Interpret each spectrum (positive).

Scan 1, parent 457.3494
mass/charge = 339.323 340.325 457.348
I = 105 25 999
ann = [C22H43O2+ loss of C2H7NaO4] - [C24H50NaO6+ (precursor)]
Interpretation: Ion formula probably C24H50NaO6+. This ion alone may not settle the call. It comes off at 9.7 min.

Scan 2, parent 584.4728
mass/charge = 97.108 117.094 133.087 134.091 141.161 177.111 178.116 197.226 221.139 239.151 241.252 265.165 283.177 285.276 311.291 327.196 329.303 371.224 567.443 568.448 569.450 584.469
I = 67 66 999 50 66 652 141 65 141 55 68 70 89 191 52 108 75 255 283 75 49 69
ann = - - [C6H13O3+] - - [C8H17O4+] - [C14H29+] [C10H21O5+] - [C16H33O+] [C12H25O6+] - [C18H37O2+] [C20H39O2+] - - [C16H35O9+] [C30H63O9+ loss of NH3] - - [C30H66NO9+ (precursor)]
Interpretation: Tentatively CCCCCCCCCCCCCCOCCOCCOCCOCCOCCOCCOCCOCCO or a related isomer (C30H62O9, [M+NH4]+). It comes off at 9.6 min.
Possible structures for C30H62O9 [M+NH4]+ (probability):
CCCCCCCCCCCCCCOCCOCCOCCOCCOCCOCCOCCOCCO 52%
none of these 48%

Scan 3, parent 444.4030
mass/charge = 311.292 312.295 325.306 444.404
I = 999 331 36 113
ann = [C20H39O2+ loss of C6H15NO2] - - [C26H54NO4+ (precursor)]
Interpretation: Ion formula probably C26H54NO4+. It comes off at 9.4 min.
Possible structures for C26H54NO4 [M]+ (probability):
CCCCCCCCCCCCCCCCCC(=O)OCC[N+](C)(C)CCOCCO (in silico) 11%
none of these 89%

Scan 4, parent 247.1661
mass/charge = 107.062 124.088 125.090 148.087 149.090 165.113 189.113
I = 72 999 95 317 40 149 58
ann = [C6H7N2+ loss of C6H12N4] [C6H10N3+ loss of C6H9N3] - [C8H10N3+ loss of C4H9N3] - [C8H13N4+ loss of C4H6N2] [C10H13N4+ loss of C2H6N2]
Interpretation: Ion formula probably C12H19N6+. It comes off at 14.3 min.

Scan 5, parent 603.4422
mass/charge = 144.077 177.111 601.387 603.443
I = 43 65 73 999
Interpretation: Ion C31H64NaO9+, likely [M+Na]+ of C31H64O9; structure open. A better scan would help confirm this. It comes off at 10.0 min.
Possible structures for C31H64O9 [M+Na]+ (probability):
CCCCCCCCCCCCCCCOCCOCCOCCOCCOCCOCCOCCOCCO 20%
CCCCCCCCCCCCCOCCOCCOCCOCCOCCOCCOCCOCCOCC 12%
CCCCCCCCCCCCOCC(C)OCC(C)OCC(C)OCCOCCOCCOCCOCCO 3%
none of these 65%

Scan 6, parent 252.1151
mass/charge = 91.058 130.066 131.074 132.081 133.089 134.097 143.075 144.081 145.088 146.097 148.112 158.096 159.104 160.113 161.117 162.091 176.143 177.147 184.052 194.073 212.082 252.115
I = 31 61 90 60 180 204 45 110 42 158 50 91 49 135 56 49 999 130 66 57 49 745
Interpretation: Tentative formulas, best first: C14H19ClNO+, score 0.41. It comes off at 14.2 min.

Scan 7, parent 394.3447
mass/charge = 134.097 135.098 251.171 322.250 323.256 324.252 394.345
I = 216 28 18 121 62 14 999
ann = [C9H12N+] - - [C23H32N+ from *C(C)(C)c1ccc(Nc2ccc(C(C)(C)CC(C)(C)C)cc2)cc1] - - [C28H44N+ (precursor)]
Interpretation: [M+H]+ of C28H43N, probably DODPA, CC(C)(C)CC(C)(C)c1ccc(Nc2ccc(C(C)(C)CC(C)(C)C)cc2)cc1. Class: Benzene and substituted derivatives. It comes off at 12.0 min.
Possible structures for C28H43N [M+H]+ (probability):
DODPA, CC(C)(C)CC(C)(C)c1ccc(Nc2ccc(C(C)(C)CC(C)(C)C)cc2)cc1 70%
CCCCCC(C)(C)c1ccc(Nc2ccc(C(C)(C)CCCCC)cc2)cc1 12%
CCC(C)(C)C(C)(C)c1ccc(Nc2ccc(C(C)(C)C(C)(C)CC)cc2)cc1 4%
none of these 14%

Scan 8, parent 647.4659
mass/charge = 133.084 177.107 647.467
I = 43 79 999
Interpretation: Ion formula probably C33H68NaO10+. A better scan would help confirm this. It comes off at 9.9 min.

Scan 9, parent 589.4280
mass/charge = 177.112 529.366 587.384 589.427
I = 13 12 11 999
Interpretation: Ion formula probably C32H61O9+. A better scan would help confirm this. It comes off at 9.6 min.

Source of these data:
Species named by the depositors: Homo sapiens
Instrument: maXis
Material: child mattress dust
Health: no asthma
Data set: Mattress Dust
